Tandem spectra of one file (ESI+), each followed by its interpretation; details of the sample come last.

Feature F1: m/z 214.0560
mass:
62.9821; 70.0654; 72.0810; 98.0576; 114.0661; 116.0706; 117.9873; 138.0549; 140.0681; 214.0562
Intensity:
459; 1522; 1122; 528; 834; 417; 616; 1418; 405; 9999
Fragments with one fitting formula: 114.0661 C4H8N3O+. Elutes at 0.3 min.

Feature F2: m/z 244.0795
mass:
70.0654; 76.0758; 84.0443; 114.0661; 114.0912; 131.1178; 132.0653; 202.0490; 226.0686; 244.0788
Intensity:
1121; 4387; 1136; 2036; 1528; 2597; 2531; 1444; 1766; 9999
Likely formula C8H15NO6 ([M+Na]+, ion C8H15NNaO6+). Estimated probability 0.89. Elutes at 0.3 min.
Candidates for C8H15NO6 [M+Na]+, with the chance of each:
  N-acetylglucosamine, CC(=O)NC1C(O)OC(CO)C(O)C1O, p=0.06
  N-Acetyl-D-Mannosamine, CC(=O)NC(C=O)C(O)C(O)C(O)CO, p=0.05
  not listed, p=0.89
Peak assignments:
  70.0654 C4H8N+ loss of C4H7NaO6
  76.0758 C3H10NO+ loss of C5H5NaO5
  84.0443 C4H6NO+ loss of C4H9NaO5
  114.0912 C6H12NO+ loss of C2H3NaO5
  132.0653 C5H10NO3+ loss of C3H5NaO3
  226.0686 C8H13NNaO5+ loss of H2O
  244.0788 precursor

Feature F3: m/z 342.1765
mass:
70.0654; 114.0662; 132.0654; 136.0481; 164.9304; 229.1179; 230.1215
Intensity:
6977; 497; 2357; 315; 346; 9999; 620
Tentative composition C14H24N5O5+. Estimated probability 0.57. Elutes at 0.3 min.
Peak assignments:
  70.0654 C4H8N+
  114.0662 C4H8N3O+
  132.0654 C5H10NO3+
  229.1179 C10H17N2O4+ loss of C4H7N3O

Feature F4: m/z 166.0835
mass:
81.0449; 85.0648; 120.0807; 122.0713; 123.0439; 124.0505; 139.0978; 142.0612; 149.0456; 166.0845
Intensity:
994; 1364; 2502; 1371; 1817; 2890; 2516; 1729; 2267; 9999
The ion is C7H13NNaO2+. Another ion of the same compound would help confirm this. Elutes at 0.3 min.

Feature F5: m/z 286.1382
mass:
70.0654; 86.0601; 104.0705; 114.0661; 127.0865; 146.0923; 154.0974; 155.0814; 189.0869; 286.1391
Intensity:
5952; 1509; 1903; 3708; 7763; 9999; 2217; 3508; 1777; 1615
Tentative composition C12H20N3O5+. This scan alone may not settle the call. Estimated probability 0.71. Elutes at 0.3 min.
Candidates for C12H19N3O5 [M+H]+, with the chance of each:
  CC(=O)NCCc1cn(C2OC(CO)C(O)C2O)cn1 (in silico), p=0.11
  not listed, p=0.89
Peak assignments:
  70.0654 C4H8N+
  86.0601 C4H8NO+
  104.0705 C4H10NO2+ loss of C8H10N2O3
  114.0661 C4H8N3O+ loss of C8H12O4
  127.0865 C6H11N2O+ loss of C6H9NO4
  146.0923 C5H12N3O2+ loss of C7H8O3
  154.0974 C7H12N3O+ loss of C5H8O4
  155.0814 C7H11N2O2+ loss of C5H9NO3
  189.0869 C7H13N2O4+ loss of C5H7NO
  286.1391 precursor

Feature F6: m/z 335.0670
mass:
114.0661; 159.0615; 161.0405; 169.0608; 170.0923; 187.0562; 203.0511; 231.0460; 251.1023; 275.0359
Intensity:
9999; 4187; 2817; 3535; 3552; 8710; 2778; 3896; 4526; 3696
Fragments with one fitting formula: 170.0923 C7H12N3O2+, 169.0608 C7H9N2O3+, 114.0661 C4H8N3O+. Elutes at 0.4 min.

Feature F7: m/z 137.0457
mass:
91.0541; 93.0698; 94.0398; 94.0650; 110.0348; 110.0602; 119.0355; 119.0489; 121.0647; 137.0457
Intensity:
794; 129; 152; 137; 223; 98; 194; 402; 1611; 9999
The ion is C5H5N4O+. Elutes at 0.4 min.

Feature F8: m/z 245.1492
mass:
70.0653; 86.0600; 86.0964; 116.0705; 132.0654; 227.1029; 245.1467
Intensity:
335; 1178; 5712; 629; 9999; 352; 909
[M+H]+ of C11H20N2O4; a weak lead is CC(C)CC(N)C(=O)N1CC(O)CC1C(=O)O or something close to it. Estimated probability 0.70. Elutes at 0.4 min.
Candidates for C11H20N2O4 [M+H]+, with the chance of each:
  CC(C)CC(N)C(=O)N1CC(O)CC1C(=O)O, p=0.70
  isoleucyl-hydroxyproline, CCC(C)C(N)C(=O)N1CC(O)CC1C(=O)O, p=0.13
  not listed, p=0.17
Peak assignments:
  86.0600 C4H8NO+ loss of C7H13NO3
  86.0964 C5H12N+ loss of C6H9NO4
  116.0705 C5H10NO2+ loss of C6H11NO2
  132.0654 C5H10NO3+ loss of C6H11NO
  245.1467 precursor

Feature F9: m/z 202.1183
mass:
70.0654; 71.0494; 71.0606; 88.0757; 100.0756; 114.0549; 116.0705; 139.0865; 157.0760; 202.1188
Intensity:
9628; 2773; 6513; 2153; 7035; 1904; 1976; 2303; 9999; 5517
The ion is C8H16N3O3+. Estimated probability 1.00. Elutes at 0.4 min.
Candidates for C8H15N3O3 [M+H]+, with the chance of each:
  5-(3,3'-dimethylguanidino)-2-oxopentanoate, CN=C(NC)NCCCC(=O)C(=O)O, p=0.26
  2-Oxo-5-(3,3-dimethylguanidine-1-yl)pentanoic acid, CN(C)C(N)=NCCCC(=O)C(=O)O, p=0.16
  not listed, p=0.58
Peak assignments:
  70.0654 C4H8N+ loss of C4H8N2O3
  71.0494 C4H7O+ loss of C4H9N3O2
  71.0606 C3H7N2+ loss of C5H9NO3
  88.0757 C4H10NO+ loss of C4H6N2O2
  100.0756 C5H10NO+ loss of C3H6N2O2
  114.0549 C5H8NO2+ loss of C3H8N2O
  116.0705 C5H10NO2+ loss of C3H6N2O
  139.0865 C7H11N2O+ loss of CH5NO2
  202.1188 precursor

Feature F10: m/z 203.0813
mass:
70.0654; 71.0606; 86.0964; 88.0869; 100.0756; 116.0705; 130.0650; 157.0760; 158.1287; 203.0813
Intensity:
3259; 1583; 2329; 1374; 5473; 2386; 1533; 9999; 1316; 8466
The ion is C11H11N2O2+. Elutes at 0.4 min.

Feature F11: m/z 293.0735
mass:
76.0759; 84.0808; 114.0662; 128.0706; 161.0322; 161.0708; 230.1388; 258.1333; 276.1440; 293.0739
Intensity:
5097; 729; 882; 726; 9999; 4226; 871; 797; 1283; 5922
Tentative composition C11H14N2NaO6+. Estimated probability 0.51. Elutes at 0.4 min.
Peak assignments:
  76.0759 C3H10NO+
  84.0808 C5H10N+
  128.0706 C6H10NO2+ loss of C5H4NNaO4
  161.0322 C6H6N2NaO2+ loss of C5H8O4
  161.0708 C9H9N2O+ loss of C2H5NaO5
  293.0739 precursor

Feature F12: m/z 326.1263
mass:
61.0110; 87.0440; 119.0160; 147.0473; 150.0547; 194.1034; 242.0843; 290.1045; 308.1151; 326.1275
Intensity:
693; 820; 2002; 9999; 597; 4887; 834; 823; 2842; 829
Likely formula C12H23NO7S ([M+H]+, ion C12H24NO7S+). This scan alone may not settle the call. Estimated probability 0.81. Elutes at 0.4 min.
Peak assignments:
  61.0110 C2H5S+
  87.0440 C4H7O2+
  119.0160 C4H7O2S+
  147.0473 C6H11O2S+ loss of C6H13NO5
  150.0547 C8H8NO2+ loss of C4H16O5S
  242.0843 C11H16NO3S+ loss of CH8O4
  290.1045 C12H20NO5S+ loss of 2 H2O
  308.1151 C12H22NO6S+ loss of H2O
  326.1275 precursor

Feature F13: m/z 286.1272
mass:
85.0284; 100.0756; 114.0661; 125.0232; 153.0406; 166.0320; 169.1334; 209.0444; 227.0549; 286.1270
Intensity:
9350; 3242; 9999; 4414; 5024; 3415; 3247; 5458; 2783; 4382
Likely formula C13H19NO6 ([M+H]+, ion C13H20NO6+). This scan alone may not settle the call. Estimated probability 0.79. Elutes at 0.4 min.
Candidates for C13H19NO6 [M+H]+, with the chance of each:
  5-hydroxymethyl-2-furoylcarnitine, C[N+](C)(C)CC(CC(=O)[O-])OC(=O)c1ccc(CO)o1, p=0.41
  C=C(C(=C)C(=O)OC(CC(=O)[O-])C[N+](C)(C)C)C(=O)O, p=0.05
  not listed, p=0.54
Peak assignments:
  85.0284 C4H5O2+
  100.0756 C5H10NO+ loss of C8H10O5
  125.0232 C6H5O3+ loss of C7H15NO3
  209.0444 C10H9O5+ loss of C3H11NO
  227.0549 C10H11O6+ loss of C3H9N
  286.1270 precursor

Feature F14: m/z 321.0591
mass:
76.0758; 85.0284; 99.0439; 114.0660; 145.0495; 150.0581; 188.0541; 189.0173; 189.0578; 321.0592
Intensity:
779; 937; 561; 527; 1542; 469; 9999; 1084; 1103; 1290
Neutral losses: C5H8O4 to 189.0173. Fragments with one fitting formula: 145.0495 C6H9O4+, 114.0660 C4H8N3O+, 99.0439 C5H7O2+, 85.0284 C4H5O2+, 76.0758 C3H10NO+. Ranked ion formulas (unconfirmed): C9H14N4O7P+, score 0.19. Elutes at 0.4 min.

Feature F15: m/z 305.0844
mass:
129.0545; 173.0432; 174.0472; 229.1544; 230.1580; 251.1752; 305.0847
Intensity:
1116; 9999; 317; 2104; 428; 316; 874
Neutral losses: C5H8O4 to 173.0432. Fragments with one fitting formula: 129.0545 C6H9O3+. Elutes at 0.4 min.

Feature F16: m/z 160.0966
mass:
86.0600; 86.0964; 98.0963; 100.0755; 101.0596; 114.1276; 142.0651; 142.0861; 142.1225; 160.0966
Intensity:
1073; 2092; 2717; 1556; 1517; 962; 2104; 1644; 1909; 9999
Likely formula C7H13NO3 ([M+H]+, ion C7H14NO3+). Estimated probability 0.79. Elutes at 0.5 min.
Peak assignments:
  86.0600 C4H8NO+ loss of C3H6O2
  86.0964 C5H12N+ loss of C2H2O3
  98.0963 C6H12N+ loss of CH2O3
  100.0755 C5H10NO+ loss of C2H4O2
  101.0596 C5H9O2+ loss of C2H5NO
  142.0861 C7H12NO2+ loss of H2O
  160.0966 precursor

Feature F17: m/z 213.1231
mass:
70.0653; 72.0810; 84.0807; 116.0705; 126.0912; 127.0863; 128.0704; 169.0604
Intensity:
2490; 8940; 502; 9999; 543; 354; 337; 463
[M+H]+ of C10H16N2O3; a weak lead is Pro-Pro, O=C(O)C1CCCN1C(=O)C1CCCN1 or something close to it. Class: Carboxylic acids and derivatives. This scan alone may not settle the call. Estimated probability 0.69. Elutes at 0.5 min.
Candidates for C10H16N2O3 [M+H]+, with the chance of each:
  Pro-Pro, O=C(O)C1CCCN1C(=O)C1CCCN1, p=0.69
  not listed, p=0.31
Peak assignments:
  70.0653 C4H8N+ loss of C6H9NO3
  72.0810 C4H10N+ loss of C6H7NO3
  84.0807 C5H10N+ loss of C5H7NO3
  116.0705 C5H10NO2+ loss of C5H7NO
  126.0912 C7H12NO+ loss of C3H5NO2
  169.0604 C7H9N2O3+ loss of C3H8

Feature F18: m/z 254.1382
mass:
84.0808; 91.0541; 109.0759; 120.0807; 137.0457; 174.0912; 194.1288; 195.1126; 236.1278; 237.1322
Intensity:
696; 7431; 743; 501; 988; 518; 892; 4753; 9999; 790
Likely formula C13H19NO4 ([M+H]+, ion C13H20NO4+). Estimated probability 0.81. Elutes at 0.5 min.
Candidates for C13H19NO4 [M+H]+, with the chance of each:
  1-benzyl-2-(hydroxymethyl)piperidine-3,4,5-triol, OCC1C(O)C(O)C(O)CN1Cc1ccccc1, p=0.10
  1-benzyl-2-[(1R)-1,2-dihydroxyethyl]pyrrolidine-3,4-diol, OCC(O)C1C(O)C(O)CN1Cc1ccccc1, p=0.04
  1-benzylazepane-3,4,5,6-tetrol, OC1CN(Cc2ccccc2)CC(O)C(O)C1O, p=0.03
  not listed, p=0.83
Peak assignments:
  84.0808 C5H10N+ loss of C8H10O4
  91.0541 C7H7+ loss of C6H13NO4
  120.0807 C8H10N+ loss of C5H10O4
  174.0912 C11H12NO+ loss of C2H8O3
  236.1278 C13H18NO3+ loss of H2O

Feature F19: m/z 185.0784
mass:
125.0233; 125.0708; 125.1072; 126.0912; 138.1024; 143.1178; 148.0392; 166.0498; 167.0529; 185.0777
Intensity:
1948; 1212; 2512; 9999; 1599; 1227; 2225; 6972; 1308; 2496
Tentative composition C7H14NaO4+. Another ion of the same compound would help confirm this. Some main peaks are unassigned, so the spectrum may be mixed. Elutes at 0.5 min.

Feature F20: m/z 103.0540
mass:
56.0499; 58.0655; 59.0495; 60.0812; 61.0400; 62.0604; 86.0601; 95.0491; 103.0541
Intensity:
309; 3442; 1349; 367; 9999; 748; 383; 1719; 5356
Tentative composition C8H7+. Another ion of the same compound would help confirm this. Some main peaks are unassigned, so the spectrum may be mixed. Elutes at 0.5 min.

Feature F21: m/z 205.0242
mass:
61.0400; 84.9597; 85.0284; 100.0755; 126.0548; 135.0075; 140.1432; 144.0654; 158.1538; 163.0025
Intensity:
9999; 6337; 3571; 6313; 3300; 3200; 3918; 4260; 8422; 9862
Probably not a sample metabolite as such: calcium adduct ion, CaC3H9N4O4+. Estimated probability 0.59. Elutes at 0.5 min.

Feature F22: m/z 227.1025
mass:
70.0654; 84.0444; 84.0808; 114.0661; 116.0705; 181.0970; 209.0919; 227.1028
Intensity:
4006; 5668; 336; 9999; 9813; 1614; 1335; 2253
[M+H]+ of C10H14N2O4; a weak lead is PyroGlu-Pro, O=C1CCC(C(=O)N2CCCC2C(=O)O)N1 or something close to it. Class: Carboxylic acids and derivatives. Estimated probability 0.55. Elutes at 0.5 min.
Candidates, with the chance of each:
  PyroGlu-Pro, O=C1CCC(C(=O)N2CCCC2C(=O)O)N1 as [M+H]+, p=0.55
  Glu-Pro, NC(CCC(=O)O)C(=O)N1CCCC1C(=O)O as [M+H-H2O]+, p=0.06
  not listed, p=0.39
Peak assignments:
  70.0654 C4H8N+ loss of C6H7NO4
  84.0444 C4H6NO+ loss of C6H9NO3
  116.0705 C5H10NO2+ loss of C5H5NO2
  181.0970 C9H13N2O2+ loss of CH2O2
  209.0919 C10H13N2O3+ loss of H2O
  227.1028 precursor

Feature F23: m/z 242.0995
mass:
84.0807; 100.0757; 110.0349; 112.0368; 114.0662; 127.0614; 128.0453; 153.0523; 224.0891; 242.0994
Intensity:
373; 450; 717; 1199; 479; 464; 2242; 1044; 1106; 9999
[M+Na]+ of C9H17NO5; probably pantothenic acid, CC(C)(CO)C(O)C(=O)NCCC(=O)O or a near isomer. Estimated probability 0.73. Elutes at 0.5 min.
Candidates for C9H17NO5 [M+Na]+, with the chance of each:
  pantothenic acid, CC(C)(CO)C(O)C(=O)NCCC(=O)O, p=0.41
  not listed, p=0.59
Peak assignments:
  84.0807 C5H10N+ loss of C4H7NaO5
  100.0757 C5H10NO+ loss of C4H7NaO4
  112.0368 C3H7NNaO2+ loss of C6H10O3
  153.0523 C6H10NaO3+ loss of C3H7NO2
  224.0891 C9H15NNaO4+ loss of H2O
  242.0994 precursor

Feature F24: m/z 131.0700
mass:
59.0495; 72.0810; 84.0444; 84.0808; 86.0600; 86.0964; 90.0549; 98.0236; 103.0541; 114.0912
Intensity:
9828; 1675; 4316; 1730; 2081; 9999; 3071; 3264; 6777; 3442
Fragments with one fitting formula: 90.0549 C3H8NO2+, 86.0600 C4H8NO+, 84.0444 C4H6NO+, 59.0495 C3H7O+. Elutes at 0.5 min.

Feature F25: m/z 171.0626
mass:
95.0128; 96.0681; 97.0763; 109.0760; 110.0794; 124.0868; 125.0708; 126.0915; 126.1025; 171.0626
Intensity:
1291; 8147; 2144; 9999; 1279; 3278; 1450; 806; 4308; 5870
Tentative composition C6H12NaO4+. Some main peaks are unassigned, so the spectrum may be mixed. Elutes at 0.5 min.

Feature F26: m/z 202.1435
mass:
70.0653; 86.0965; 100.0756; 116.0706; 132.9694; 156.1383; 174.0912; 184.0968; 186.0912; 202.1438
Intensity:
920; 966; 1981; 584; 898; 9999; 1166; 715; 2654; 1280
Likely formula C10H19NO3 ([M+H]+, ion C10H20NO3+). Estimated probability 0.80. Elutes at 0.5 min.
Peak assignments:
  70.0653 C4H8N+ loss of C6H12O3
  86.0965 C5H12N+ loss of C5H8O3
  100.0756 C5H10NO+ loss of C5H10O2
  116.0706 C5H10NO2+ loss of C5H10O
  156.1383 C9H18NO+ loss of CH2O2
  202.1438 precursor

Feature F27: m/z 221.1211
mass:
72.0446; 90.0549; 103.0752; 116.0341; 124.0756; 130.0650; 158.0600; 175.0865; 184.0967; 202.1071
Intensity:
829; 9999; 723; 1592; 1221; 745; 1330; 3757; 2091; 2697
[M+H]+ of C9H17NO5, probably pantothenic acid, CC(C)(CO)C(O)C(=O)NCCC(=O)O. The selected precursor is its M+1 isotope peak. Estimated probability 0.88. Elutes at 0.6 min.

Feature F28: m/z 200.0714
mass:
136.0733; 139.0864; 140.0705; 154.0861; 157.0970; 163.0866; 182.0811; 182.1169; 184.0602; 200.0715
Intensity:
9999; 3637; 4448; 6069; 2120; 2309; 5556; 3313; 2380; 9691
The ion is C7H15NNaO2S+. Another ion of the same compound would help confirm this. Elutes at 0.6 min.

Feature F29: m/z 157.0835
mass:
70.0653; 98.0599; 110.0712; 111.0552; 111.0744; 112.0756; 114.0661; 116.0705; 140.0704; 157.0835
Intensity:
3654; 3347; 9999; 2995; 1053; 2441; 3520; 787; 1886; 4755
Fragments with one fitting formula: 116.0705 C5H10NO2+, 114.0661 C4H8N3O+, 112.0756 C6H10NO+, 111.0552 C5H7N2O+, 110.0712 C5H8N3+, 98.0599 C5H8NO+. Elutes at 0.6 min.

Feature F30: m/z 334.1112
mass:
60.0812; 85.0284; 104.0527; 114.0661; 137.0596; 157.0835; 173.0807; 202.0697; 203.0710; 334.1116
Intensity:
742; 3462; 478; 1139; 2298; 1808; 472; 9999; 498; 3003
Likely formula C12H17N5O5 ([M+Na]+, ion C12H17N5NaO5+). Estimated probability 0.74. Elutes at 0.6 min.
Candidates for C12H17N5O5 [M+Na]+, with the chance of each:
  N2,N2-Dimethylguanosine, CN(C)c1nc2c(ncn2C2OC(CO)C(O)C2O)c(=O)[nH]1, p=0.23
  not listed, p=0.77
Peak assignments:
  60.0812 C3H10N+
  85.0284 C4H5O2+
  114.0661 C4H8N3O+
  137.0596 C8H9O2+ loss of C4H8N5NaO3
  157.0835 C6H14NaO3+ loss of C6H3N5O2
  173.0807 C8H13O4+ loss of C4H4N5NaO
  202.0697 C7H9N5NaO+ loss of C5H8O4
  334.1116 precursor

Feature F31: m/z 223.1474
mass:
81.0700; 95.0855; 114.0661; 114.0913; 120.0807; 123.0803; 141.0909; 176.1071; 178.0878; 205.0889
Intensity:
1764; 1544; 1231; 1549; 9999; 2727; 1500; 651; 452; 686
Fragments with one fitting formula: 95.0855 C7H11+, 81.0700 C6H9+. Elutes at 0.6 min.

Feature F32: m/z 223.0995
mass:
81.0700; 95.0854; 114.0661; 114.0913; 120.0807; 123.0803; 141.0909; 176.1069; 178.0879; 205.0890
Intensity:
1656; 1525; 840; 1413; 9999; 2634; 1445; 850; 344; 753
Fragments with one fitting formula: 120.0807 C8H10N+, 95.0854 C7H11+, 81.0700 C6H9+. Elutes at 0.6 min.

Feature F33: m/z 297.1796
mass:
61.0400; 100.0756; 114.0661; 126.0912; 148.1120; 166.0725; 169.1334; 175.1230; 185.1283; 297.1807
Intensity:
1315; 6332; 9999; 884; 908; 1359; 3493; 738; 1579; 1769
Tentative composition C15H25N2O4+. Estimated probability 0.73. Elutes at 0.6 min.
Peak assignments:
  100.0756 C5H10NO+ loss of C10H15NO3
  126.0912 C7H12NO+ loss of C8H13NO3
  148.1120 C10H14N+ loss of C5H11NO4
  169.1334 C9H17N2O+ loss of C6H8O3
  175.1230 C11H15N2+ loss of C4H10O4
  185.1283 C9H17N2O2+ loss of C6H8O2
  297.1807 precursor

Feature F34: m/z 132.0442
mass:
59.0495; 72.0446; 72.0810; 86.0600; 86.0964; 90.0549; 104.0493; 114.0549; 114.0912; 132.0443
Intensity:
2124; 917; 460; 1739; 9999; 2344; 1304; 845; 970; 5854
Tentative composition C8H6NO+. This spectrum alone may not be enough to confirm it. Some main peaks are unassigned, so the spectrum may be mixed. Elutes at 0.6 min.

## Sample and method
Organism: Homo sapiens
Instrument: Q Exactive
Sample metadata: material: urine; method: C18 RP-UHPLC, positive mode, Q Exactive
Title: IIN - Seed Urine Data
Tags: Urine, Diabetes, Human
Accession: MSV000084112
